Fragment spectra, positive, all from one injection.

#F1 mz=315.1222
(150.0629 12.1)
(149.0596 100.0) C9H9O2+
(106.0371 1.7)
(105.0338 21.7) C7H5O+
(95.0495 1.1)
-> Likely Diethylene glycol dibenzoate, O=C(OCCOCCOC(=O)c1ccccc1)c1ccccc1 or a close isomer (C18H18O5, [M+H]+). Estimated probability 0.89. Elutes at 5.0 min.
Ranked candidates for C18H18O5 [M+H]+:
- Diethylene glycol dibenzoate, O=C(OCCOCCOC(=O)c1ccccc1)c1ccccc1 42%
- none of these 58%

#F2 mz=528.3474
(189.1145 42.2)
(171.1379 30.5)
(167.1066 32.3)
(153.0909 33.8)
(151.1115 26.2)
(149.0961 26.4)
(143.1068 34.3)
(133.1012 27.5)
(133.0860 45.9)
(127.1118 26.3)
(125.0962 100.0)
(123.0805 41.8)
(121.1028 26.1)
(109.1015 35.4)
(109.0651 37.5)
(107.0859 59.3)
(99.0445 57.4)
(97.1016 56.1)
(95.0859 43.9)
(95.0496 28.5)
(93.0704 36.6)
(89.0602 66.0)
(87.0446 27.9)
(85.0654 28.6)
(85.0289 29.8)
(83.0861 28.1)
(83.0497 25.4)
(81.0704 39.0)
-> Fragments with one fitting formula: 171.1379 C10H19O2+, 149.0961 C10H13O+, 143.1068 C8H15O2+, 127.1118 C8H15O+, 125.0962 C8H13O+, 123.0805 C8H11O+, 109.1015 C8H13+, 109.0651 C7H9O+, 107.0859 C8H11+, 99.0445 C5H7O2+, 97.1016 C7H13+, 95.0859 C7H11+, 95.0496 C6H7O+, 93.0704 C7H9+, 89.0602 C4H9O2+, 87.0446 C4H7O2+, 85.0654 C5H9O+, 85.0289 C4H5O2+, 83.0861 C6H11+, 83.0497 C5H7O+, 81.0704 C6H9+. Commonly read as 89.0602 (polyethylene glycol unit), though other structures fit. Elutes at 4.7 min.

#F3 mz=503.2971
(471.2559 18.9)
(401.2174 14.3)
(383.2062 14.3)
(318.1812 11.5)
(317.1720 54.5) C12H30O7P+
(315.1797 15.3)
(301.1644 20.7)
(227.1274 28.9) C12H19O4+
(213.1118 18.6) C11H17O4+
(189.1118 18.0) C9H17O4+
(175.0988 13.5)
(169.0260 28.4) C4H10O5P+
(133.0860 23.0)
(127.0041 10.9)
(126.0035 13.2)
(125.0962 26.8) C8H13O+
(124.9999 100.0) C2H6O4P+
(111.0807 12.8) C7H11O+
(109.1014 12.0) C8H13+
(107.0858 15.2) C8H11+
(97.1016 14.8) C7H13+
(95.0860 14.3) C7H11+
(93.0704 11.1) C7H9+
(90.0635 15.0)
(89.0602 70.2) C4H9O2+
(85.1017 27.2) C6H13+
(83.0860 19.4) C6H11+
(81.0712 10.3)
-> Tentatively CCCCCCCCCCOCCOCCOCCOCCOCCOCCOP(=O)(O)O or a related isomer (C22H47O10P, [M+H]+). This scan alone may not settle the call. Estimated probability 0.53. Elutes at 4.8 min.
Ranked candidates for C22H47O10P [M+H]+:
- CCCCCCCCCCOCCOCCOCCOCCOCCOCCOP(=O)(O)O 53%
- none of these 47%

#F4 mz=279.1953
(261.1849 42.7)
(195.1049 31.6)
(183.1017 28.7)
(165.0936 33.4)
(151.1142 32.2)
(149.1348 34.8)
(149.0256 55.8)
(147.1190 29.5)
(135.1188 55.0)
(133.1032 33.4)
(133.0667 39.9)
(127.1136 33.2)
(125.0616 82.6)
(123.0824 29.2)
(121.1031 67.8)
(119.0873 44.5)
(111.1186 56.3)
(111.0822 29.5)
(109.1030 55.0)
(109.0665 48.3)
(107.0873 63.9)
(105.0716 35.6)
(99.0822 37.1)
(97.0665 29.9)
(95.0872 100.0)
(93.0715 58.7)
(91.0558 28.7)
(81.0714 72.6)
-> Neutral losses: H2O to 261.1849. Elutes at 4.6 min.

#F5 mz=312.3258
(312.3258 100.0) C20H42NO+ (precursor)
(277.2203 1.4)
(277.1841 0.9)
(263.0800 1.4)
(245.0693 2.9)
(231.0534 1.7)
(227.0590 1.1)
(189.1119 1.0)
(186.2215 7.6) C12H28N+
(172.1694 1.7) C10H22NO+
(158.1924 2.6)
(155.1429 3.0) C10H19O+
(151.1116 1.1)
(133.1011 1.4)
(125.0961 2.9) C8H13O+
(121.1013 1.1) C9H13+
(119.0858 1.0)
(111.1183 1.2)
(111.0808 1.4) C7H11O+
(109.1015 2.5) C8H13+
(107.0858 1.7) C8H11+
(99.0819 1.1)
(97.1015 2.4) C7H13+
(95.0860 2.4) C7H11+
(93.0713 1.3)
(85.0653 6.4) C5H9O+
(83.0860 2.9) C6H11+
(81.0704 2.4) C6H9+
-> Tentative composition C20H42NO+. Estimated probability 0.61. Elutes at 4.8 min.

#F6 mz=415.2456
(415.2461 43.7) C18H40O8P+ (precursor)
(275.0888 26.4) C8H20O8P+
(257.0789 5.7) C8H18O7P+
(231.0627 8.8) C6H16O7P+
(229.2161 5.0) C14H29O2+
(227.1272 5.4) C12H19O4+
(213.0521 6.0) C6H14O6P+
(189.1121 7.0) C9H17O4+
(187.0365 5.6) C4H12O6P+
(177.1125 11.8) C8H17O4+
(169.0260 33.7) C4H10O5P+
(135.0805 5.6) C9H11O+
(133.0860 25.1)
(125.0962 15.0) C8H13O+
(125.0000 98.0) C2H6O4P+
(120.0890 5.0)
(119.0858 44.8) C9H11+
(109.1014 6.7) C8H13+
(107.0858 8.4) C8H11+
(99.0444 7.7) C5H7O2+
(98.9846 14.6) H4O4P+
(97.1016 12.9) C7H13+
(95.0860 5.7) C7H11+
(93.0703 7.9) C7H9+
(89.0602 100.0) C4H9O2+
(85.1017 32.2) C6H13+
(83.0862 9.6) C6H11+
(81.0705 6.7) C6H9+
-> Tentatively CCCCCCCCCCOCCOCCOCCOCCOP(=O)(O)O or a related isomer (C18H39O8P, [M+H]+). Class: Organic phosphoric acids and derivatives. Estimated probability 0.57. Elutes at 4.7 min.
Ranked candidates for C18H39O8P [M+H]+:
- CCCCCCCCCCOCCOCCOCCOCCOP(=O)(O)O 57%
- none of these 43%

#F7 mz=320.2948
(320.2945 100.0) C21H38NO+ (precursor)
(303.1951 1.4)
(245.0697 1.1)
(228.2319 3.7) C14H30NO+ loss of C7H8
(212.2370 4.5) C14H30N+
(151.1118 1.1)
(140.0378 1.3)
(137.0965 1.0)
(135.0803 1.0)
(133.1009 1.5)
(125.0965 1.3)
(121.1013 1.1)
(119.0860 1.3)
(109.1016 1.5) C8H13+
(109.0650 1.2)
(107.0859 1.9) C8H11+
(105.0702 1.2)
(105.0338 2.1) C7H5O+
(99.0808 1.6) C6H11O+
(97.1016 2.0) C7H13+
(95.0860 2.4) C7H11+
(95.0496 1.2)
(93.0704 1.7) C7H9+
(92.0580 3.5)
(91.0547 37.2) C7H7+
(83.0860 1.9) C6H11+
(83.0496 1.3)
(81.0704 2.1) C6H9+
-> Likely formula C21H38NO ([M]+, ion C21H38NO+). Class: Benzene and substituted derivatives. Estimated probability 0.78. Elutes at 4.6 min.
Ranked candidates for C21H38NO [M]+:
- benzyl-(2-hydroxydodecyl)-dimethylazanium, CCCCCCCCCCC(O)C[N+](C)(C)Cc1ccccc1 41%
- none of these 59%

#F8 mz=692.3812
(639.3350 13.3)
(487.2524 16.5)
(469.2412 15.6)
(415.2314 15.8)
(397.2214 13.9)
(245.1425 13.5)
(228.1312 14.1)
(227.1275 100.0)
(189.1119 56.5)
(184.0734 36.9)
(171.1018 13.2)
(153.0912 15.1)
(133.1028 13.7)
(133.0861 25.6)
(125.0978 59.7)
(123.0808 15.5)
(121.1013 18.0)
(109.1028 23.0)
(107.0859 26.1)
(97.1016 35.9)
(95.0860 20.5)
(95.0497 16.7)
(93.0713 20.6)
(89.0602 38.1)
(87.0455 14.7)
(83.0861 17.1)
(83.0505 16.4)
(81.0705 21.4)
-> Fragments with one fitting formula: 171.1018 C9H15O3+, 123.0808 C8H11O+, 121.1013 C9H13+, 107.0859 C8H11+, 97.1016 C7H13+, 95.0860 C7H11+, 95.0497 C6H7O+, 89.0602 C4H9O2+, 83.0861 C6H11+, 81.0705 C6H9+. Commonly read as 89.0602 (polyethylene glycol unit), though other structures fit. Elutes at 4.8 min.

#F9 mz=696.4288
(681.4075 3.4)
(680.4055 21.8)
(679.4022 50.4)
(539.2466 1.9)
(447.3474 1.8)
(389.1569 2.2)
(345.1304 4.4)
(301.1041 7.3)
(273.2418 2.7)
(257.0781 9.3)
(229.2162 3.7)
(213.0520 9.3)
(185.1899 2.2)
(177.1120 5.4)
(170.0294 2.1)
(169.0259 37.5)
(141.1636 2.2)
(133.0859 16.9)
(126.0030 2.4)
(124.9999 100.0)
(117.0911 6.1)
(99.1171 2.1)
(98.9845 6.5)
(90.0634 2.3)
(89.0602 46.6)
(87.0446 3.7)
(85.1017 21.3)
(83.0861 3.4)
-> Neutral losses: NH3 to 679.4022. Fragments with one fitting formula: 117.0911 C6H13O2+, 89.0602 C4H9O2+, 85.1017 C6H13+. Commonly read as 89.0602 (polyethylene glycol unit), though other structures fit. Tentative formulas, best first: C35H63NNaO11+ 0.28. Elutes at 4.9 min.

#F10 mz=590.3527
(556.3193 11.4)
(555.3154 29.1) C29H47O10+ loss of H2O + NH3
(537.3042 13.5) C29H45O9+ loss of 2 H2O + NH3
(415.2318 13.1) C21H35O8+
(401.2154 12.0) C20H33O8+
(399.2373 15.4) C21H35O7+
(397.2215 15.6) C21H33O7+
(386.2253 12.9)
(385.2217 47.4) C20H33O7+
(383.2054 14.4) C20H31O7+
(367.2112 12.3) C20H31O6+
(245.1380 11.1) C12H21O5+
(228.1309 13.5)
(227.1276 100.0) C12H19O4+
(213.1120 29.3) C11H17O4+
(189.1120 51.4) C9H17O4+
(175.0965 15.9) C8H15O4+
(171.1015 13.1) C9H15O3+
(169.0258 9.0)
(125.0962 51.2) C8H13O+
(125.0000 24.3)
(111.0808 10.3) C7H11O+
(109.1015 18.3) C8H13+
(107.0858 11.1) C8H11+
(97.1016 32.0) C7H13+
(95.0859 24.0) C7H11+
(89.0602 21.0) C4H9O2+
(83.0861 19.6) C6H11+
-> Tentative composition C29H52NO11+. Elutes at 5.0 min.

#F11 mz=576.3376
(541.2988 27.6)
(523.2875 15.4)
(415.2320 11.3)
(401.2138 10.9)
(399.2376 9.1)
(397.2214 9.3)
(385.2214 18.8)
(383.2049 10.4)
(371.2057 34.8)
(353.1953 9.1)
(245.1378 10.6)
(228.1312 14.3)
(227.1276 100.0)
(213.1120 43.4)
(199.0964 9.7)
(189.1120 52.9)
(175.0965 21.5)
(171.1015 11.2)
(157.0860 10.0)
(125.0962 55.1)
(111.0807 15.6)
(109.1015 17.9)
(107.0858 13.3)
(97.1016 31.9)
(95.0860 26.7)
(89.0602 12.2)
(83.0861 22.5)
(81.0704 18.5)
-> Tentative formulas, best first: C28H50NO11+ 0.80. If C28H50NO11+: fragments: 541.2988 C28H45O10+, 415.2320 C21H35O8+, 399.2376 C21H35O7+, 397.2214 C21H33O7+, 385.2214 C20H33O7+, 383.2049 C20H31O7+, 371.2057 C19H31O7+, 353.1953 C19H29O6+, 245.1378 C12H21O5+, 227.1276 C12H19O4+, 213.1120 C11H17O4+, 199.0964 C10H15O4+, 189.1120 C9H17O4+, 175.0965 C8H15O4+, 171.1015 C9H15O3+, 157.0860 C8H13O3+, 125.0962 C8H13O+, 111.0807 C7H11O+, 109.1015 C8H13+, 107.0858 C8H11+, 97.1016 C7H13+, 95.0860 C7H11+, 89.0602 C4H9O2+, 83.0861 C6H11+, 81.0704 C6H9+. Elutes at 4.9 min.

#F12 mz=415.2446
(415.2449 42.1) C18H40O8P+ (precursor)
(397.3059 4.5)
(335.2216 4.1)
(275.0887 25.8) C8H20O8P+
(257.0779 5.0) C8H18O7P+
(231.0628 9.0) C6H16O7P+
(229.2162 5.8) C14H29O2+
(227.1275 5.9) C12H19O4+
(213.0524 6.4) C6H14O6P+
(189.1119 7.9) C9H17O4+
(187.0361 5.1) C4H12O6P+
(177.1121 12.1) C8H17O4+
(169.0259 32.7) C4H10O5P+
(134.0892 4.0)
(133.0859 26.2)
(125.0962 13.3) C8H13O+
(124.9999 88.1) C2H6O4P+
(119.0857 4.4) C9H11+
(107.0857 4.8) C8H11+
(98.9846 12.5) H4O4P+
(97.1016 11.2) C7H13+
(93.0702 3.6)
(91.0642 2.9)
(90.0635 9.0)
(89.0602 100.0) C4H9O2+
(85.1017 28.0) C6H13+
(83.0861 8.0) C6H11+
(81.0705 3.3)
-> Tentatively CCCCCCCCCCOCCOCCOCCOCCOP(=O)(O)O or a related isomer (C18H39O8P, [M+H]+). Class: Organic phosphoric acids and derivatives. Estimated probability 0.57. Elutes at 4.8 min.
Ranked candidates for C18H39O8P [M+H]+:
- CCCCCCCCCCOCCOCCOCCOCCOP(=O)(O)O 57%
- none of these 43%

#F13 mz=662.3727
(609.3260 14.9) C32H49O11+ loss of 2 H2O + NH3
(459.2600 12.2) C23H39O9+
(457.2430 13.5) C23H37O9+
(441.2486 18.6) C23H37O8+
(439.2325 17.1) C23H35O8+
(415.2323 15.7) C21H35O8+
(401.2162 11.3) C20H33O8+
(397.2203 11.5)
(253.1477 13.0)
(245.1381 25.0) C12H21O5+
(227.1277 100.0) C12H19O4+
(213.1121 34.3) C11H17O4+
(189.1121 38.5) C9H17O4+
(171.1016 10.5) C9H15O3+
(163.1118 10.2) C11H15O+
(153.0930 12.8)
(151.1117 12.8) C10H15O+
(133.1029 15.2)
(125.0963 41.5) C8H13O+
(121.1013 12.0) C9H13+
(109.1015 14.0) C8H13+
(107.0859 16.5) C8H11+
(97.1027 20.6)
(95.0861 10.6) C7H11+
(93.0703 9.8) C7H9+
(89.0603 14.1) C4H9O2+
(83.0862 15.3) C6H11+
(81.0705 10.1) C6H9+
-> Tentative composition C32H56NO13+. This scan alone may not settle the call. Estimated probability 0.71. Elutes at 4.7 min.

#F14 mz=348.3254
(348.3257 100.0) C23H42NO+ (precursor)
(256.2635 2.9) C16H34NO+ loss of C7H8
(240.2681 1.9) C16H34N+
(228.2319 1.7)
(214.2529 4.1) C14H32N+
(213.2404 3.5)
(212.2370 20.0) C14H30N+
(211.2055 2.5) C14H27O+
(191.1064 1.2)
(183.1741 2.1) C12H23O+
(136.1118 1.9) C9H14N+
(136.0837 5.0)
(135.0804 46.1) C9H11O+
(125.0961 1.1)
(120.0890 3.5)
(119.0857 27.6) C9H11+
(118.0732 1.5)
(117.0700 14.1) C9H9+
(109.1014 1.1)
(107.0857 1.0)
(105.0703 1.1)
(97.1015 1.6)
(95.0858 1.5)
(93.0703 2.2) C7H9+
(92.0580 1.9)
(91.0546 13.4) C7H7+
(83.0861 1.6)
(81.0703 1.5)
-> Tentative composition C23H42NO+. Estimated probability 0.86. Elutes at 5.0 min.

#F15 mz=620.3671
(585.3249 22.8) C30H49O11+ loss of H2O + NH3
(567.3152 24.1) C30H47O10+ loss of 2 H2O + NH3
(416.2361 12.4)
(415.2325 46.1) C21H35O8+
(399.2396 12.8) C21H35O7+
(397.2215 32.0) C21H33O7+
(245.1422 31.1) C15H19NO2+•
(228.1313 17.2)
(227.1276 100.0) C12H19O4+
(213.1153 20.9) C14H15NO+•
(189.1120 73.0) C9H17O4+
(175.0969 16.6) C8H15O4+
(171.1015 20.5) C9H15O3+
(153.0909 24.8) C9H13O2+
(133.0862 12.8)
(125.0962 79.7) C8H13O+
(125.0000 21.9)
(123.0807 18.7) C8H11O+
(111.0808 15.2) C7H11O+
(109.1015 24.2) C8H13+
(107.0858 26.0) C8H11+
(97.1016 41.7) C7H13+
(95.0860 20.2) C7H11+
(93.0713 14.6)
(89.0602 26.6) C4H9O2+
(83.0861 25.0) C6H11+
(81.0705 18.0) C6H9+
(79.0548 13.6) C6H7+
-> Tentative composition C30H54NO12+. Estimated probability 0.88. Elutes at 4.7 min.

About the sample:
Source given for the study: environmental samples
Mass spectrometer: Q-Exactive
Preparation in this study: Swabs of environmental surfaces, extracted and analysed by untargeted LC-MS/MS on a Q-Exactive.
Material: environmental swab
Setting: human habitat
Study: MS Human Habitat Group 2
Keywords: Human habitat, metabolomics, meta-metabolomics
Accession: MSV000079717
